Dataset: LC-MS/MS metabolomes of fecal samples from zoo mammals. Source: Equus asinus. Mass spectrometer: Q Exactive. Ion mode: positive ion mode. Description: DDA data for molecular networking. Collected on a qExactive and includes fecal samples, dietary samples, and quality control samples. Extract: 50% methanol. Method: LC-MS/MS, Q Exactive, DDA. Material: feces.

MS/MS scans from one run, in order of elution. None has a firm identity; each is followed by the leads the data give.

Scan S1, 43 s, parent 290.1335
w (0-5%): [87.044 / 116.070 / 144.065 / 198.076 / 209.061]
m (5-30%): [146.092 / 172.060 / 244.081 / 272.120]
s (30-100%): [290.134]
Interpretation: Ion C11H20N3O6+, likely [M+H]+ of C11H19N3O6; structure open. A better scan would help confirm this. Estimated probability 0.86.
Structure candidates for C11H19N3O6 [M+H]+, most likely first: 33% Ser-Pro-Ser, NC(CO)C(=O)N1CCCC1C(=O)NC(CO)C(=O)O | 3% Pro-Ser-Ser, O=C(O)C(CO)NC(=O)C(CO)NC(=O)C1CCCN1 | 64% something else
Assigned peaks: 290.134 = precursor | 244.081 = C10H14NO6+ | 198.076 = C9H12NO4+ | 172.060 = C7H10NO4+ | 146.092 = C5H12N3O2+ | 144.065 = C6H10NO3+ | 116.070 = C5H10NO2+ | 87.044 = C4H7O2+

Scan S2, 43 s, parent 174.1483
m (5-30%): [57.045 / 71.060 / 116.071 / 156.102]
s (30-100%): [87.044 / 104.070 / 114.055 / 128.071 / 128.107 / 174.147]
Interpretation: Ion C9H20NO2+, likely [M+H]+ of C9H19NO2; structure open.

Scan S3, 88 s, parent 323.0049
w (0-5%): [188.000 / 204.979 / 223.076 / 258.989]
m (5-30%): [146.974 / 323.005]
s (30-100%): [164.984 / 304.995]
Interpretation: Reads as iron adduct ion (FeC9H15O9+). Estimated probability 0.75.

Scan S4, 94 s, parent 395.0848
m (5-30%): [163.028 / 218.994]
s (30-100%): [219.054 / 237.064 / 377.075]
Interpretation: Neutral losses: H2O to 377.075, C6H8O6 to 219.054. Candidate ion formulas, none certain: C12H19N4O9S+ 0.22. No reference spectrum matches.

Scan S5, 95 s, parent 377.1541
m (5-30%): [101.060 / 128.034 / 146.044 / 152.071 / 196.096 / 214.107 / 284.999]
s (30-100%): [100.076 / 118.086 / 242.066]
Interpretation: Ion C15H25N2O9+, likely [M+H]+ of C15H24N2O9; structure open. Estimated probability 0.81.
Assigned peaks: 242.066 = C10H12NO6+ | 214.107 = C10H16NO4+ | 196.096 = C10H14NO3+ | 152.071 = C8H10NO2+ | 146.044 = C5H8NO4+ | 128.034 = C5H6NO3+ | 118.086 = C5H12NO2+ | 101.060 = C5H9O2+ | 100.076 = C5H10NO+

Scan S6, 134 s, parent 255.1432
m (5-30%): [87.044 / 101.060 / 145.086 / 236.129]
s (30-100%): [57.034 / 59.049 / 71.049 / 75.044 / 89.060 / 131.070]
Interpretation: Candidate ion formulas, none certain: C10H23O7+ 0.81. The first would be C10H22O7 as [M+H]+. Under C10H23O7+: main product ions: 145.086 C7H13O3+, 131.070 C6H11O3+, 101.060 C5H9O2+, 89.060 C4H9O2+, 87.044 C4H7O2+, 75.044 C3H7O2+, 71.049 C4H7O+, 59.049 C3H7O+, 57.034 C3H5O+. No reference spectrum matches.

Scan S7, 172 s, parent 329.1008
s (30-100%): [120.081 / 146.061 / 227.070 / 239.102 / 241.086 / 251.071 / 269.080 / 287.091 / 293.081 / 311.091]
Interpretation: Neutral losses: H2O to 311.091, 2 H2O to 293.081, C2H2O to 287.091, C2H4O2 to 269.080. By mass alone: 120.081 C8H10N+. Formula: undetermined. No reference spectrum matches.

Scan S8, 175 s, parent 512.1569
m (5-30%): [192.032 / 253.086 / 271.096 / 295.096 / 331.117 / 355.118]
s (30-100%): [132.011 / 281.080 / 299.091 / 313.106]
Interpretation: Ion formula probably C23H30NO10S+. Estimated probability 0.60.
Assigned peaks: 355.118 = C20H19O6+ | 331.117 = C18H19O6+ | 313.106 = C18H17O5+ | 299.091 = C17H15O5+ | 295.096 = C18H15O4+ | 281.080 = C17H13O4+ | 271.096 = C16H15O4+ | 253.086 = C16H13O3+ | 192.032 = C6H10NO4S+ | 132.011 = C4H6NO2S+

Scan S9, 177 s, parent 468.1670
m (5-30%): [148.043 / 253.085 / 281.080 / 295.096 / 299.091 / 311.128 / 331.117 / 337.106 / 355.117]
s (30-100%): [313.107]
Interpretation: Candidate ion formulas, none certain: C22H30NO8S+ 0.35. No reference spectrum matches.

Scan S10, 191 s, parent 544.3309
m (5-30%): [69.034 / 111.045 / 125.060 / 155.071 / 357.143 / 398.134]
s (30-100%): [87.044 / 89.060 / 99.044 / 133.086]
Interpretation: Ion formula probably C24H50NO12+. Estimated probability 0.75.
Assigned peaks: 155.071 = C8H11O3+ | 133.086 = C6H13O3+ | 125.060 = C7H9O2+ | 111.045 = C6H7O2+ | 99.044 = C5H7O2+ | 89.060 = C4H9O2+ | 87.044 = C4H7O2+ | 69.034 = C4H5O+

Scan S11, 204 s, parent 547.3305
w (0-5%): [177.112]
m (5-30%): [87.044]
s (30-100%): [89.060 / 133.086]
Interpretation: [M+H]+ of C24H50O13, probably dodecaethylene glycol, OCCOCCOCCOCCOCCOCCOCCOCCOCCOCCOCCOCCO. Estimated probability 0.84.
Structure candidates for C24H50O13 [M+H]+, most likely first: 84% dodecaethylene glycol, OCCOCCOCCOCCOCCOCCOCCOCCOCCOCCOCCOCCO | 16% something else
Assigned peaks: 177.112 = C8H17O4+ (piece *CCOCCOCCOCCO) | 133.086 = C6H13O3+ (piece *CCOCCOCCO) | 89.060 = C4H9O2+ (piece *CCOCCO) | 87.044 = C4H7O2+

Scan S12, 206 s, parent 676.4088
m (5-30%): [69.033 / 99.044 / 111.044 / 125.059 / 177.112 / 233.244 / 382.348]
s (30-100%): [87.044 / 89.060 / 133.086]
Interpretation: Ion formula probably C30H62NO15+. Estimated probability 0.59.
Structure candidates for C30H58O15 [M+NH4]+, most likely first: 12% CCOCCOCCOCCOCCOCCOC1COC2C(OCCOCCOCCOCCOCCOCCO)COC12 (in silico) | 88% something else
Assigned peaks: 177.112 = C8H17O4+ | 133.086 = C6H13O3+ | 125.059 = C7H9O2+ | 111.044 = C6H7O2+ | 99.044 = C5H7O2+ | 89.060 = C4H9O2+ | 87.044 = C4H7O2+ | 69.033 = C4H5O+

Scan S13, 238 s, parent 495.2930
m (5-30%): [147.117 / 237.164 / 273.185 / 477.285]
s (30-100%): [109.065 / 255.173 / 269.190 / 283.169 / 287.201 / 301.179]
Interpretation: Ion C27H43O8+, likely [M+H]+ of C27H42O8; structure open. Estimated probability 0.73.
Assigned peaks: 477.285 = C27H41O7+ | 301.179 = C19H25O3+ | 287.201 = C19H27O2+ | 273.185 = C18H25O2+ | 269.190 = C19H25O+ | 237.164 = C18H21+ | 147.117 = C11H15+ | 109.065 = C7H9O+

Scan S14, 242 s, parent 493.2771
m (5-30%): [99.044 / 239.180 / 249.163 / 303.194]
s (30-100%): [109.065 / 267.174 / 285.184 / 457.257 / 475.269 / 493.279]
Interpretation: The ion is C27H41O8+. A better scan would help confirm this. Estimated probability 0.90.
Assigned peaks: 493.279 = precursor | 475.269 = C27H39O7+ | 457.257 = C27H37O6+ | 285.184 = C19H25O2+ | 267.174 = C19H23O+ | 249.163 = C19H21+ | 239.180 = C18H23+ | 109.065 = C7H9O+ | 99.044 = C5H7O2+

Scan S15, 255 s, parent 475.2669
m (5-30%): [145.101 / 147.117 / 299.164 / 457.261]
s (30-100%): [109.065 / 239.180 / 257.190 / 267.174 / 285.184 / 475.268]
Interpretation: Ion formula probably C27H39O7+. Estimated probability 0.78.
Assigned peaks: 475.268 = precursor | 299.164 = C19H23O3+ | 285.184 = C19H25O2+ | 267.174 = C19H23O+ | 257.190 = C18H25O+ | 239.180 = C18H23+ | 147.117 = C11H15+ | 145.101 = C11H13+ | 109.065 = C7H9O+

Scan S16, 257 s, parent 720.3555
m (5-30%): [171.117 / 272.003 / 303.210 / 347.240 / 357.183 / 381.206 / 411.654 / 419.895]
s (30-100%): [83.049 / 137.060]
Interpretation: By mass alone: 171.117 C13H15+, 137.060 C8H9O2+, 83.049 C5H7O+. Formula: undetermined. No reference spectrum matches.

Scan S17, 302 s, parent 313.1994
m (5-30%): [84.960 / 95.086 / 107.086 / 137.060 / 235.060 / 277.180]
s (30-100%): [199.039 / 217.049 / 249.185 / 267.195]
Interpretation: Ion formula probably C17H29O5+. Estimated probability 0.84.
Assigned peaks: 277.180 = C17H25O3+ | 267.195 = C16H27O3+ | 249.185 = C16H25O2+ | 137.060 = C8H9O2+ | 107.086 = C8H11+ | 95.086 = C7H11+

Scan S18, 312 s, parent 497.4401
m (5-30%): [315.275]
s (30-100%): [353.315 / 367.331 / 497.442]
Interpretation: Ion formula probably C28H57N4O3+. Estimated probability 0.51.
Assigned peaks: 497.442 = precursor | 367.331 = C22H43N2O2+ | 353.315 = C21H41N2O2+ | 315.275 = C16H35N4O2+

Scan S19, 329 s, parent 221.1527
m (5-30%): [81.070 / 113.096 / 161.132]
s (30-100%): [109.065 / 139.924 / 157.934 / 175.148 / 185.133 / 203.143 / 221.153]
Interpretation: The ion is C14H21O2+. A better scan would help confirm this. Estimated probability 0.97.
Assigned peaks: 221.153 = precursor | 203.143 = C14H19O+ | 185.133 = C14H17+ | 175.148 = C13H19+ | 161.132 = C12H17+ | 113.096 = C7H13O+ | 109.065 = C7H9O+ | 81.070 = C6H9+

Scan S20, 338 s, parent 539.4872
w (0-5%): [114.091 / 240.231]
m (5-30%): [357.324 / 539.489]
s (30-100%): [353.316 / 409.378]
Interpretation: Candidate ion formulas, none certain: C31H63N4O3+ 0.62. The first would be C31H62N4O3 as [M+H]+. Under C31H63N4O3+: main product ions: 409.378 C25H49N2O2+, 353.316 C21H41N2O2+, 240.231 C15H30NO+, 114.091 C6H12NO+. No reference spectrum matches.

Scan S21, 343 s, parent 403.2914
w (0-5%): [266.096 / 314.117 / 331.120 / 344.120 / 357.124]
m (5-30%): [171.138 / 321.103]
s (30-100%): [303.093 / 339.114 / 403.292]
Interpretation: Ion formula probably C22H40N2NaO3+. Another ion of the same compound would help confirm this.

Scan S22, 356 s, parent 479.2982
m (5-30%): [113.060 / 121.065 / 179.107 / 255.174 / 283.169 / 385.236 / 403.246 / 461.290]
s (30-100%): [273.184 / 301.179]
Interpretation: Ion C27H43O7+, likely [M+H]+ of C27H42O7; structure open. Estimated probability 0.74.
Assigned peaks: 461.290 = C27H41O6+ | 301.179 = C19H25O3+ | 273.184 = C18H25O2+ | 255.174 = C18H23O+ | 179.107 = C11H15O2+ | 121.065 = C8H9O+ | 113.060 = C6H9O2+

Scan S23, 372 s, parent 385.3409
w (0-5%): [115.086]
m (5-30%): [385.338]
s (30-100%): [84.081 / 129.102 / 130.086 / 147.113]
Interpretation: Likely Lys-C16:0, CCCCCCCCCCCCCCCC(=O)NC(CCCCN)C(=O)O or a close isomer (C22H44N2O3, [M+H]+). Estimated probability 0.76.
Structure candidates for C22H44N2O3 [M+H]+, most likely first: 76% Lys-C16:0, CCCCCCCCCCCCCCCC(=O)NC(CCCCN)C(=O)O | 4% 2-amino-6-(hexadecanoylamino)hexanoic acid, CCCCCCCCCCCCCCCC(=O)NCCCCC(N)C(=O)O | 20% something else
Assigned peaks: 385.338 = precursor | 147.113 = C6H15N2O2+ | 130.086 = C6H12NO2+ | 129.102 = C6H13N2O+ | 115.086 = C5H11N2O+ | 84.081 = C5H10N+

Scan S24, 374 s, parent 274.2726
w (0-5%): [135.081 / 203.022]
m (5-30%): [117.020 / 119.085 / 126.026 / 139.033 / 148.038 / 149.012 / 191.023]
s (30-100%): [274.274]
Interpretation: Formula: undetermined. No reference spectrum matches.

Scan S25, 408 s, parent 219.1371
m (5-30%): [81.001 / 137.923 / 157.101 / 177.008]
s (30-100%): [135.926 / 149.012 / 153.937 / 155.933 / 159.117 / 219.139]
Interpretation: The ion is C14H19O2+.

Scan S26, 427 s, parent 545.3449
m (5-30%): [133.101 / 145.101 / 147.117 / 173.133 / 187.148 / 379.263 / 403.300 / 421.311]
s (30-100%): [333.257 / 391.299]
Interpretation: Ion C32H49O7+, likely [M+H]+ of C32H48O7; structure open. Estimated probability 0.84.
Assigned peaks: 421.311 = C29H41O2+ | 403.300 = C29H39O+ | 391.299 = C28H39O+ | 379.263 = C26H35O2+ | 333.257 = C25H33+ | 187.148 = C14H19+ | 173.133 = C13H17+ | 147.117 = C11H15+ | 145.101 = C11H13+ | 133.101 = C10H13+

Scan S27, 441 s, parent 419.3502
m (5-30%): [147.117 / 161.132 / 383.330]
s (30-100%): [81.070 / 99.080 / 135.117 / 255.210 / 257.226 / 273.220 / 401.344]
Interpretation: Ion C27H47O3+, likely [M+H]+ of C27H46O3; structure open. Estimated probability 0.82.
Assigned peaks: 383.330 = C27H43O+ | 257.226 = C19H29+ | 161.132 = C12H17+ | 147.117 = C11H15+ | 135.117 = C10H15+ | 99.080 = C6H11O+ | 81.070 = C6H9+

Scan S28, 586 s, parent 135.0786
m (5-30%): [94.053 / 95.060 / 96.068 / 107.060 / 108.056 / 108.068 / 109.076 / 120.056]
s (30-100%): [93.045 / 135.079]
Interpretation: Neutral losses: HCN to 108.068. By mass alone: 120.056 C6H6N3+, 107.060 C6H7N2+, 95.060 C5H7N2+, 93.045 C5H5N2+. Formula: undetermined. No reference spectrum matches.

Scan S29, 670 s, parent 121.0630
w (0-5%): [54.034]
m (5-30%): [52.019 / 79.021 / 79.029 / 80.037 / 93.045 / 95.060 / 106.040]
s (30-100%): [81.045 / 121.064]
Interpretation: By mass alone: 106.040 C5H4N3+, 93.045 C5H5N2+, 81.045 C4H5N2+, 79.029 C4H3N2+, 54.034 C3H4N+, 52.019 C3H2N+. Formula: undetermined. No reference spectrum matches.

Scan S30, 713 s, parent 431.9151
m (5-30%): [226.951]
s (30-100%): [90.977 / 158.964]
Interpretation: Likely inorganic or metal-containing ion. Estimated probability 0.80.
